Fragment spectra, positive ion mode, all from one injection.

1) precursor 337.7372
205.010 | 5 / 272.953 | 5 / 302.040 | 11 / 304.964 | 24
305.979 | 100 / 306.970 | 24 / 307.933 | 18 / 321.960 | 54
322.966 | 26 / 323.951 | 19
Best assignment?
Likely inorganic or metal-containing ion. (p = 0.65). Retention 6.9 min.

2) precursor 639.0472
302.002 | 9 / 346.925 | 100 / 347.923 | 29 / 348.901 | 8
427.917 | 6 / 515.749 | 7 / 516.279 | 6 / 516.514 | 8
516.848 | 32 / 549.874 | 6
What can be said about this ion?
Likely inorganic or metal-containing ion. (p = 0.65). Retention 3.2 min.

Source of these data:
Organism or sample type: Fungi
Mass spectrometer: amaZon X
Preparation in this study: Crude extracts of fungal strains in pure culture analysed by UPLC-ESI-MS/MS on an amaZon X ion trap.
Setting: root endosphere isolate
Method: UPLC-ESI-MS/MS, amaZon X
Material: crude extract of pure fungal culture
Project: Metabolomics-based chemotaxonomy of root endophytic fungi - UPLC-ESI-MS/MS dataset
Tags: Endophytes, Fungi
Accession: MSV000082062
